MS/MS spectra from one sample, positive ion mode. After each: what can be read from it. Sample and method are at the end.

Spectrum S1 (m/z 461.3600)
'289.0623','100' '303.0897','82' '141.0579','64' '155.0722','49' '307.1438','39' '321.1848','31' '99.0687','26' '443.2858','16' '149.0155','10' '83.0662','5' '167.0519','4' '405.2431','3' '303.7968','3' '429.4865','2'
Tentative composition C29H49O4+. A better scan would help confirm this. Much of the strong signal is not assigned to this ion. Retention 3100 s.

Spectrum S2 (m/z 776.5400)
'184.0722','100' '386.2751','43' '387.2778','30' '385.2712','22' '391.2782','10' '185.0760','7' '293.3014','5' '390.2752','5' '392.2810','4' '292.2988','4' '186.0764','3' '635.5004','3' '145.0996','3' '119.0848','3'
Tentative composition C45H77NO7P+. What was isolated is the M+2 isotope of that ion. Confidence 0.73. Retention 3113 s.

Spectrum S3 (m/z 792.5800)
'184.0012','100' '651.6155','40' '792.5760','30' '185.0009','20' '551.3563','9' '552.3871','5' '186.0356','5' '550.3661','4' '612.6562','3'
Tentative composition C46H83NO7P+. A better scan would help confirm this. Confidence 0.52. Retention 3093 s.

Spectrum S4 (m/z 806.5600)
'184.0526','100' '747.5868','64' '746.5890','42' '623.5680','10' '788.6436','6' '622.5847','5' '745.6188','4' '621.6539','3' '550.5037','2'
Tentative composition C46H81NO8P+. A better scan would help confirm this. Retention 3061 s.

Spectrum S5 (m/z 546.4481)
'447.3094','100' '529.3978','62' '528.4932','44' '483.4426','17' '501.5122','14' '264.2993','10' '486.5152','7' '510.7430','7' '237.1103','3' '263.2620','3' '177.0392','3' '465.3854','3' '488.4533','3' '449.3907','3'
The ion is C34H60NO4+. A better scan would help confirm this. Much of the strong signal is not assigned to this ion. Retention 3110 s.

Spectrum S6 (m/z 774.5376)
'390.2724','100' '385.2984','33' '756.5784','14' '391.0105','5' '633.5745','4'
The ion is C45H77NO7P+. A better scan would help confirm this. Much of the strong signal is not assigned to this ion. Retention 3112 s.

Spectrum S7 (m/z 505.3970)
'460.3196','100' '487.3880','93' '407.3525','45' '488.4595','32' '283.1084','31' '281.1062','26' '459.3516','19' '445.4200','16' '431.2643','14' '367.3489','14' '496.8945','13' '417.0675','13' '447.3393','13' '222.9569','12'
Likely siloxane background ion. A better scan would help confirm this. Confidence 0.93. Retention 3113 s.

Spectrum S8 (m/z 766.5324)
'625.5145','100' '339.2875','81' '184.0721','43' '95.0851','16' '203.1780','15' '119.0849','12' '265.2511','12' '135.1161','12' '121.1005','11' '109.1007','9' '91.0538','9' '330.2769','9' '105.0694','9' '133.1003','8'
The ion is C43H77NO8P+. Class: Glycerophospholipids. Confidence 0.99. Retention 3106 s.
Fragment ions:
m/z 339.2875 C21H39O3+
m/z 330.2769 C22H36NO+
m/z 265.2511 C18H33O+
m/z 203.1780 C15H23+
m/z 184.0721 C5H15NO4P+
m/z 135.1161 C10H15+
m/z 133.1003 C10H13+
m/z 121.1005 C9H13+
m/z 119.0849 C9H11+
m/z 109.1007 C8H13+
m/z 105.0694 C8H9+
m/z 95.0851 C7H11+
m/z 91.0538 C7H7+

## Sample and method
Sample origin: Mus musculus
Mass spectrometer: LTQ Orbitrap Velos
Sample: method: lipidomics LC-MS/MS positive mode, LTQ Orbitrap Velos; time: 1 days; material: lung
Data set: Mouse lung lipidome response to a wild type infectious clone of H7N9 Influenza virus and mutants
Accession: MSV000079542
